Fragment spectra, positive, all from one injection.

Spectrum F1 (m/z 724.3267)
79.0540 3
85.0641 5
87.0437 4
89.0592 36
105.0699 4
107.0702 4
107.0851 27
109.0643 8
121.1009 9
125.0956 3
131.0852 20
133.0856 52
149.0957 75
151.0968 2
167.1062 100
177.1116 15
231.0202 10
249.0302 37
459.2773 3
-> By mass alone: 149.0957 C10H13O+, 133.0856 C6H13O3+, 131.0852 C10H11+, 107.0851 C8H11+, 89.0592 C4H9O2+. Ranked ion formulas (unconfirmed): C32H55NO15P+ (score 0.27, explains 98%). Eluted at 12.5 min.

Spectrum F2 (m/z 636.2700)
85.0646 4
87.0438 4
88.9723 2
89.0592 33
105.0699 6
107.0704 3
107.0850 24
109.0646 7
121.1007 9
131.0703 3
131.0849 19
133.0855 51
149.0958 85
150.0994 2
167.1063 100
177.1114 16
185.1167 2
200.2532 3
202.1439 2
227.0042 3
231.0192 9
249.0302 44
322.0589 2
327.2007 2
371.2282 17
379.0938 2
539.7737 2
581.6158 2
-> By mass alone: 167.1063 C10H15O2+, 149.0958 C10H13O+, 133.0855 C6H13O3+, 107.0850 C8H11+, 89.0592 C4H9O2+. Eluted at 12.1 min.

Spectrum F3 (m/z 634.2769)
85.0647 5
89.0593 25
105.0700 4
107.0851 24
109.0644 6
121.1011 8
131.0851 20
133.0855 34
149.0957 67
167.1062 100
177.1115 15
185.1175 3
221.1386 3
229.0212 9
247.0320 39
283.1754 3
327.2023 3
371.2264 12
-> By mass alone: 149.0957 C10H13O+, 133.0855 C6H13O3+, 131.0851 C10H11+, 107.0851 C8H11+, 89.0593 C4H9O2+. Eluted at 12.1 min.

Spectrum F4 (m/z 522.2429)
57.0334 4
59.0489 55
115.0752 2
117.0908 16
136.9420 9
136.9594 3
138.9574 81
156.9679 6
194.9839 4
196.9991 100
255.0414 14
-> By mass alone: 117.0908 C6H13O2+, 59.0489 C3H7O+. Eluted at 12.9 min.

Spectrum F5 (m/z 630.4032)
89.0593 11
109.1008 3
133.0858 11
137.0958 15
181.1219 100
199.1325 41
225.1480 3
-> Ranked ion formulas (unconfirmed): C29H60NO13+ (score 0.61, explains 96%). The first would be C29H56O13 as [M+NH4]+. Assuming C29H60NO13+: peaks explained: 199.1325 C11H19O3+, 181.1219 C11H17O2+, 137.0958 C9H13O+, 89.0593 C4H9O2+. Eluted at 12.2 min.

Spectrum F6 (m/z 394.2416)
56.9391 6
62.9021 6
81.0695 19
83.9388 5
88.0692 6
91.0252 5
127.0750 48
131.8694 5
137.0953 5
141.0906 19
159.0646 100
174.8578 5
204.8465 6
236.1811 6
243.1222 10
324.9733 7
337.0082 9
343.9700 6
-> Fragment formulas: 159.0646 C7H11O4+, 127.0750 C7H11O2+, 81.0695 C6H9+. Best ion formula, uncertain: C18H36NO8+. Confidence 0.79. Eluted at 13.0 min.

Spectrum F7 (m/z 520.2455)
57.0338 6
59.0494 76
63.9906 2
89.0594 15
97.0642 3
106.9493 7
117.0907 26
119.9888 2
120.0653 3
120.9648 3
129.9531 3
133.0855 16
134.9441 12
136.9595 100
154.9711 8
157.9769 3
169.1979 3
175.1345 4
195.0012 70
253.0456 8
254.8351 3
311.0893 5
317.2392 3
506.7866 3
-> By mass alone: 133.0855 C6H13O3+, 117.0907 C6H13O2+, 89.0594 C4H9O2+, 59.0494 C3H7O+, 57.0338 C3H5O+. Eluted at 12.8 min.

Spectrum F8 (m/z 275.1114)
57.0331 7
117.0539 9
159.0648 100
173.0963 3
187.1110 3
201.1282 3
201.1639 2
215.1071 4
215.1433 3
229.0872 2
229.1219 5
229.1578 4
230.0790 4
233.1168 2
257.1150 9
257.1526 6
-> Main product ions: 159.0648 C7H11O4+, 117.0539 C5H9O3+. Best ion formula, uncertain: C12H19O7+. Confidence 0.57. Eluted at 13.0 min.
Chance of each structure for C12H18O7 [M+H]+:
2,3-diacetyloxypropyl 4-oxopentanoate, CC(=O)CCC(=O)OCC(COC(C)=O)OC(C)=O (0.09)
CC(=O)CCC(=O)OC(COC(C)=O)COC(C)=O (in silico) (0.08)
other (0.83)

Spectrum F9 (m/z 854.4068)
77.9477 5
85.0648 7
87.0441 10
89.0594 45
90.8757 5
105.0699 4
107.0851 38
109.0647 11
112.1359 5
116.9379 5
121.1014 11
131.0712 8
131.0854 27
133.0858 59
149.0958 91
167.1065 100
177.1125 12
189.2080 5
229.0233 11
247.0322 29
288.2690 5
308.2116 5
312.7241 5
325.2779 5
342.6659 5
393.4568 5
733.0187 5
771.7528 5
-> By mass alone: 167.1065 C10H15O2+, 149.0958 C10H13O+, 133.0858 C6H13O3+, 107.0851 C8H11+, 89.0594 C4H9O2+. Eluted at 13.0 min.

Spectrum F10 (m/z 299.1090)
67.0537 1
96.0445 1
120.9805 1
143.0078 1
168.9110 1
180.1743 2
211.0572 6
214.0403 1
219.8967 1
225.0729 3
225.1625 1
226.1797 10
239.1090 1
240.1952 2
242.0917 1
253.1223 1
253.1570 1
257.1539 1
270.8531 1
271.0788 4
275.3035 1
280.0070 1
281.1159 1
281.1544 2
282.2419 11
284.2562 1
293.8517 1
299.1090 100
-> Precursor loses C2H4 to 271.0788. Best ion formula, uncertain: C12H20NaO7+. Eluted at 13.1 min.

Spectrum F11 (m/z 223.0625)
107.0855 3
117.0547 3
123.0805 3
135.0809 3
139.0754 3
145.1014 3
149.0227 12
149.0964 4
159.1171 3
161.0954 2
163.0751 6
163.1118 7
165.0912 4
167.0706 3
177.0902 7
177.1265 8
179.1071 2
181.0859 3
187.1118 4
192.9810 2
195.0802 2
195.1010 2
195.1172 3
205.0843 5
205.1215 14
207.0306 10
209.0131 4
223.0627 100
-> By mass alone: 117.0547 C5H9O3+, 107.0855 C8H11+. Eluted at 12.3 min.

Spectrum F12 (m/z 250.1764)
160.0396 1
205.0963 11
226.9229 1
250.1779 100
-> The ion is C13H25NNaO2+. Another ion of the same compound would help confirm this. Eluted at 12.5 min.

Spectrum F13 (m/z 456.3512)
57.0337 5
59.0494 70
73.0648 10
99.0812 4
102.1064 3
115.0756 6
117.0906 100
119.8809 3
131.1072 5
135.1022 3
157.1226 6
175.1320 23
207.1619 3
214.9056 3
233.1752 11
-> Peaks explained: 175.1320 C9H19O3+, 117.0906 C6H13O2+, 59.0494 C3H7O+. Ion C22H50NO8+, likely [M+NH4]+ of C22H46O8; structure open. Class: Organooxygen compounds. Confidence 0.86. Eluted at 13.3 min.

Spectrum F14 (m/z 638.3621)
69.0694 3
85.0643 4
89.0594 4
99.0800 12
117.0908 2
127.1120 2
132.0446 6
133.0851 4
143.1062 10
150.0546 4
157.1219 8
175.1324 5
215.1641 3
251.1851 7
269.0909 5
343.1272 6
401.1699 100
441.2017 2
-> By mass alone: 157.1219 C9H17O2+, 143.1062 C8H15O2+, 99.0800 C6H11O+. Eluted at 12.9 min.

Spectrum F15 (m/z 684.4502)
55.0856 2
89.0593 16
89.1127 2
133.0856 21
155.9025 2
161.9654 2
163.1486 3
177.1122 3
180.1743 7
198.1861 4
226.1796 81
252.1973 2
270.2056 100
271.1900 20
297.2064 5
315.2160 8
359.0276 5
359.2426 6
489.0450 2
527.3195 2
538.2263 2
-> By mass alone: 133.0856 C6H13O3+, 89.0593 C4H9O2+. Eluted at 13.1 min.

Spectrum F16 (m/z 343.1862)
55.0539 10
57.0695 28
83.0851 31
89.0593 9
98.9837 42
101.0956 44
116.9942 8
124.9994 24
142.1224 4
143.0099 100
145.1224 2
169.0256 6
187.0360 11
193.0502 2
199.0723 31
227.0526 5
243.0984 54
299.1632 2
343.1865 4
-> Tentatively bis(2-butoxyethyl) 2-hydroxyethyl phosphate, CCCCOCCOP(=O)(OCCO)OCCOCCCC (C14H31O7P, [M+H]+). Confidence 0.62. Eluted at 12.7 min.
Chance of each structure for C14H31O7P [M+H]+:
bis(2-butoxyethyl) 2-hydroxyethyl phosphate, CCCCOCCOP(=O)(OCCO)OCCOCCCC (0.62)
CCCCOCCOCCOP(=O)(O)OCCOCCCC (in silico) (0.05)
other (0.33)

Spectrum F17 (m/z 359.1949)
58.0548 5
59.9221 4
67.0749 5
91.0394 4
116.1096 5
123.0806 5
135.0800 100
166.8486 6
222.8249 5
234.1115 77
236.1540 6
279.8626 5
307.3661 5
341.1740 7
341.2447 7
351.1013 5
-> Peaks explained: 234.1115 C13H16NO3+, 135.0800 C9H11O+, 123.0806 C8H11O+, 91.0394 C3H7O3+. Best ion formula, uncertain: C20H27N2O4+. Confidence 0.84. Eluted at 12.4 min.

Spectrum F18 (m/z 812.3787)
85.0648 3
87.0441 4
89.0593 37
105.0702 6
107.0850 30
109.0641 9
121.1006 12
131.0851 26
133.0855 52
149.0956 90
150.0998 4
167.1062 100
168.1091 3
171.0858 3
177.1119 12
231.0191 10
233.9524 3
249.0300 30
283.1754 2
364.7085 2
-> By mass alone: 149.0956 C10H13O+, 133.0855 C6H13O3+, 131.0851 C10H11+, 107.0850 C8H11+, 89.0593 C4H9O2+. Eluted at 12.8 min.

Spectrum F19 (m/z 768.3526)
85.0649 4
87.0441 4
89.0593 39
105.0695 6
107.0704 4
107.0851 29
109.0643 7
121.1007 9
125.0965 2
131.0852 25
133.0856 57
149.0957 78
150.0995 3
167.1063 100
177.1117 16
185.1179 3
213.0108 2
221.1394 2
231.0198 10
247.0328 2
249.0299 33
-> By mass alone: 167.1063 C10H15O2+, 149.0957 C10H13O+, 133.0856 C6H13O3+, 107.0851 C8H11+, 89.0593 C4H9O2+. Eluted at 12.7 min.

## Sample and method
MS platform: LTQ Orbitrap Elite
Study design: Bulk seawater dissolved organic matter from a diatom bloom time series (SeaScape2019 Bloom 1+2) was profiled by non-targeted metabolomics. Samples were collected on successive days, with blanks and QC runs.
Run details: run type: blank
Dataset: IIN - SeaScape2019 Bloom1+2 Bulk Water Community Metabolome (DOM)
Tags: Exometabolome, DOM, non-targeted Metabolomics, Ocean Community Metabolome
Accession: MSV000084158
